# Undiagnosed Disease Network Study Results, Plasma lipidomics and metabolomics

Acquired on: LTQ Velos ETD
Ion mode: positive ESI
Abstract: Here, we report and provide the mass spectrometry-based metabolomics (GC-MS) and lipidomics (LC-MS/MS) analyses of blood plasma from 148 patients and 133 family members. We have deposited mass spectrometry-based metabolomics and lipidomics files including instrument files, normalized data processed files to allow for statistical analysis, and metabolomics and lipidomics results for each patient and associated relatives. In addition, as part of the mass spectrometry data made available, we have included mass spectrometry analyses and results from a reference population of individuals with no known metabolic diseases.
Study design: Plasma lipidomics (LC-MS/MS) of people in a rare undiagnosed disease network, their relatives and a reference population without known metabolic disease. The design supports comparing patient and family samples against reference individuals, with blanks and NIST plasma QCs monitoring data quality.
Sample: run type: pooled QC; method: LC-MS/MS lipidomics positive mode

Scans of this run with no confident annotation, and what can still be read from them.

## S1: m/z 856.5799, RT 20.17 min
Intense, > 30 %	146.9818 [C2H5NaO4P+] 673.5162
Moderate, 5–30 %	651.5347 797.5095 [C45H75NaO8P+ (loss of C3H9N)]
Faint, ≤ 5 %	306.0079 469.2691 478.3293 506.3594 513.2383 [C27H39NaO6P+] 856.5845 [C48H84NNaO8P+ precursor]
Annotation: Tentatively the lipid PC 40:6 (C48H84NO8P, [M+Na]+). (p = 0.61)

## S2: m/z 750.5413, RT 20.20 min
Intense, > 30 %	364.2055 [C27H26N+] 390.2171
Moderate, 5–30 %	361.2188 387.2390 732.4507
Faint, ≤ 5 %	266.2014 292.2277 484.2040 609.4532
Annotation: Ion formula probably C43H77NO7P+. Class: Glycerophospholipids. This scan alone may not settle the call. (p = 0.79)

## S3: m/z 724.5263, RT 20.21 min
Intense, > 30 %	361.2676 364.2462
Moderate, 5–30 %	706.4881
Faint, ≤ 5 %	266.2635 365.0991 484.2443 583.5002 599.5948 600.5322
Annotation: Ion formula probably C41H75NO7P+.

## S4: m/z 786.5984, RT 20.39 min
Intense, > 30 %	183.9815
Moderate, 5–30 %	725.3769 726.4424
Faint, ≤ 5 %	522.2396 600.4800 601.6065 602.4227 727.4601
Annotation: Ion formula probably C44H85NO8P+. Much of the strong signal is not assigned to this ion.

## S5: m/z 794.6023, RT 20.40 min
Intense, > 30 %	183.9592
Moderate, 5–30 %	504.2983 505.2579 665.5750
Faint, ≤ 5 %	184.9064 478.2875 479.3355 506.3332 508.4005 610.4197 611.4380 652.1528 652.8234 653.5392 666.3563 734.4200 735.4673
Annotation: Ion formula probably C46H85NO7P+. This scan alone may not settle the call. Much of the strong signal is not assigned to this ion.

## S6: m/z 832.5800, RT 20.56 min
Intense, > 30 %	146.9819 [C2H5NaO4P+] 649.5175
Moderate, 5–30 %	341.3051 [C21H41O3+] 627.5351 [C41H71O4+] 773.5098 [C43H75NaO8P+ (loss of C3H9N)] 832.5840 [C46H84NNaO8P+ precursor]
Faint, ≤ 5 %	203.1796 469.2689 489.2383 [C25H39NaO6P+]
Annotation: Tentatively the lipid PC 38:4 (C46H84NO8P, [M+Na]+). (p = 0.50)

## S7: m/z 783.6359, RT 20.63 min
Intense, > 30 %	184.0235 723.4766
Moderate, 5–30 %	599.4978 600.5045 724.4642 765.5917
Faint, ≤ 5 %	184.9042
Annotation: The ion is C45H88N2O6P+. This scan alone may not settle the call.

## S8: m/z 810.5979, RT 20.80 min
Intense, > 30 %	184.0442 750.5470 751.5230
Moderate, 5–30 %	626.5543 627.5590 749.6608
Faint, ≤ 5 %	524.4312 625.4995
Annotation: Ion formula probably C46H85NO8P+. This scan alone may not settle the call.

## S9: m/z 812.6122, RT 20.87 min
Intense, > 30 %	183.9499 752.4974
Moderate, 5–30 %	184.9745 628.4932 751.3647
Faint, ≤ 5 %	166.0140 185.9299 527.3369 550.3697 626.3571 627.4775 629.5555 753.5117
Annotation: Ion formula probably C44H88NNaO8P+. Much of the strong signal is not assigned to this ion.

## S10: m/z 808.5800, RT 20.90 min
Intense, > 30 %	146.9818 [C2H5NaO4P+] 603.5349 [C39H71O4+] 625.5167 749.5090 [C41H75NaO8P+ (loss of C3H9N)] 808.5829 [C44H84NNaO8P+ precursor]
Moderate, 5–30 %	184.0733
Faint, ≤ 5 %	465.2375 469.2679 506.3601 524.3141
Annotation: Ion formula probably C44H84NNaO8P+. Class: Glycerophospholipids. (p = 0.64)

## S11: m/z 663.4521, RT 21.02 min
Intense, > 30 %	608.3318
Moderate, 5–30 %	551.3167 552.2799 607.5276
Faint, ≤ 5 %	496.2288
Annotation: The ion is C42H64O4P+. This scan alone may not settle the call. Much of the strong signal is not assigned to this ion.

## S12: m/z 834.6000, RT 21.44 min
Intense, > 30 %	146.9819 [C2H5NaO4P+] 651.5327 775.5259 [C43H77NaO8P+ (loss of C3H9N)]
Moderate, 5–30 %	184.0736 629.5516 [C41H73O4+] 834.5996 [C46H86NNaO8P+ precursor]
Faint, ≤ 5 %	341.3050 469.2713 491.2540 506.3622 528.3447 550.3254
Annotation: Ion formula probably C46H86NNaO8P+. Class: Glycerophospholipids. (p = 0.59)

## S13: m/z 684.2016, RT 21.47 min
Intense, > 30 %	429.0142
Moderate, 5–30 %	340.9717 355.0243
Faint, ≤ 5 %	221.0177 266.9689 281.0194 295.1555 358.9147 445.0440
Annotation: Likely siloxane background ion. This scan alone may not settle the call. (p = 0.93)

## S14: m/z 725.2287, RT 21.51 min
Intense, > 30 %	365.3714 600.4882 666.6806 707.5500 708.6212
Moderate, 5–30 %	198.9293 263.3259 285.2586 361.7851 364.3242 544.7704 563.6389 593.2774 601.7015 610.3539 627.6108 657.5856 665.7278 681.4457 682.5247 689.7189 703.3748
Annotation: Ion formula probably C33H41O18+. This scan alone may not settle the call. Much of the strong signal is not assigned to this ion.

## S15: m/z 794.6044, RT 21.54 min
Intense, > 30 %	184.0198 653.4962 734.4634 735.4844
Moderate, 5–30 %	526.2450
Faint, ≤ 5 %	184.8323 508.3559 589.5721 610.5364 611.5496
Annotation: Ion formula probably C46H85NO7P+. This scan alone may not settle the call. Much of the strong signal is not assigned to this ion.

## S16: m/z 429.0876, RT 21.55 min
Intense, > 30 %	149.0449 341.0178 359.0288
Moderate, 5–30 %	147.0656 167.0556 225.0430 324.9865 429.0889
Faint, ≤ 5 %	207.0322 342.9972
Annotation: Likely siloxane background ion. (p = 0.95)

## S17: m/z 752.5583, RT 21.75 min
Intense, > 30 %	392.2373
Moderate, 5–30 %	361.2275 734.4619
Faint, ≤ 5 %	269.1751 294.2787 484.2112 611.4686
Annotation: Ion formula probably C43H79NO7P+. This scan alone may not settle the call.

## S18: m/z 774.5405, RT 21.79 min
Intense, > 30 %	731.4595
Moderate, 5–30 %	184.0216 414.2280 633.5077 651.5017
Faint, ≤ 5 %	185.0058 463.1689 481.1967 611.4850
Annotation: Ion formula probably C43H78NNaO7P+. This scan alone may not settle the call. Much of the strong signal is not assigned to this ion.

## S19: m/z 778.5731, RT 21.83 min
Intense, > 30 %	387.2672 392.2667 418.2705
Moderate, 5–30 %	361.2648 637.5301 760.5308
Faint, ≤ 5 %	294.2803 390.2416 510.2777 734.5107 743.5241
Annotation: The ion is C45H81NO7P+. This scan alone may not settle the call.

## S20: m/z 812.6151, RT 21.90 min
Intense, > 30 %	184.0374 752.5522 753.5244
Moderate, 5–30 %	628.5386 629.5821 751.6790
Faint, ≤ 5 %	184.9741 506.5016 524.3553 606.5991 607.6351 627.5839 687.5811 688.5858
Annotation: Ion formula probably C46H87NO8P+.

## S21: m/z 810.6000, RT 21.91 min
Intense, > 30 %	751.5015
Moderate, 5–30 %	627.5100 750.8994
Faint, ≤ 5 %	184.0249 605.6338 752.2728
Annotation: Ion formula probably C46H85NO8P+. Much of the strong signal is not assigned to this ion.

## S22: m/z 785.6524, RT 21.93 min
Intense, > 30 %	184.0383 [C11H6NO2+]
Moderate, 5–30 %	725.4684 726.4821 767.5903
Faint, ≤ 5 %	601.4921 602.4795
Annotation: Likely the lipid SM 40:2;O2 (C45H89N2O6P, [M+H]+). This scan alone may not settle the call. (p = 0.79)
